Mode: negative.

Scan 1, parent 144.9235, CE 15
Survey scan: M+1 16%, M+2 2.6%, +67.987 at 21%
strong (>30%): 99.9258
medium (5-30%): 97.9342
Likely metal adduct ion. A better scan would help confirm this. Estimated probability 0.76. Eluted at 625 s.

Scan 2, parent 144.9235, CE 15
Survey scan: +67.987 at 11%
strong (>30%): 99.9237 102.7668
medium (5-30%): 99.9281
Likely inorganic or metal-containing ion. A better scan would help confirm this. Estimated probability 0.76. Eluted at 605 s.

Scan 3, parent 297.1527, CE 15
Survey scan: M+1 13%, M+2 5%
strong (>30%): 183.0124 [C8H7O3S-] 297.1518 [C16H25O3S- precursor]
medium (5-30%): 119.0488
weak (<5%): 170.0043 172.8681 184.0155 185.0085
Likely formula C16H26O3S ([M-H]-, ion C16H25O3S-). A better scan would help confirm this. Estimated probability 0.92. Eluted at 632 s.
Structure candidates for C16H26O3S [M-H]-, most likely first: 0.12 4-decan-5-ylbenzenesulfonic acid, CCCCCC(CCCC)c1ccc(S(=O)(=O)O)cc1; 0.04 4-decan-3-ylbenzenesulfonic acid, CCCCCCCC(CC)c1ccc(S(=O)(=O)O)cc1; 0.03 C10-LAS, CCCCCCC(CCC)c1ccc(S(=O)(=O)O)cc1; 0.81 none of these

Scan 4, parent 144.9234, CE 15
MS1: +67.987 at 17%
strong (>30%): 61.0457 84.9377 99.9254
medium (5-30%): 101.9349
Likely metal adduct ion. A better scan would help confirm this. Estimated probability 0.73. Eluted at 597 s.

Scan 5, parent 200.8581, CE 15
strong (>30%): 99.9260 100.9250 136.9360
Likely inorganic or metal-containing ion. A better scan would help confirm this. Estimated probability 0.78. Eluted at 601 s.

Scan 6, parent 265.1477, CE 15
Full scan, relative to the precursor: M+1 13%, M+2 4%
strong (>30%): 96.9604 [HO4S-] 265.1474 [C12H25O4S- precursor]
medium (5-30%): 79.9569
weak (<5%): 51.9439 56.9802 95.9534 99.9307 116.9286 149.8604 190.0157 199.8503 212.9202 234.7396 247.7654
Likely formula C12H26O4S ([M-H]-, ion C12H25O4S-). Class: Organic sulfuric acids and derivatives. Estimated probability 0.89. Eluted at 623 s.
Structure candidates for C12H26O4S [M-H]-, most likely first: 0.09 Dodecyl sulfate, CCCCCCCCCCCCOS(=O)(=O)O; 0.07 3-butyloctyl hydrogen sulfate, CCCCCC(CCCC)CCOS(=O)(=O)O; 0.07 5-methylundecyl hydrogen sulfate, CCCCCCC(C)CCCCOS(=O)(=O)O; 0.77 none of these

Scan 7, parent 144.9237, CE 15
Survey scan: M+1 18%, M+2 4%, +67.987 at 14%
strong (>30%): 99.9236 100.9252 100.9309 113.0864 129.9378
Likely inorganic or metal-containing ion. A better scan would help confirm this. Estimated probability 0.78. Eluted at 641 s.

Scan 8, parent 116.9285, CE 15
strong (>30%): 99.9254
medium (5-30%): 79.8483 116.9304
Likely inorganic or metal-containing ion. A better scan would help confirm this. Estimated probability 0.75. Eluted at 647 s.

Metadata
Mass spectrometer: Waters SYNAPT G2-S
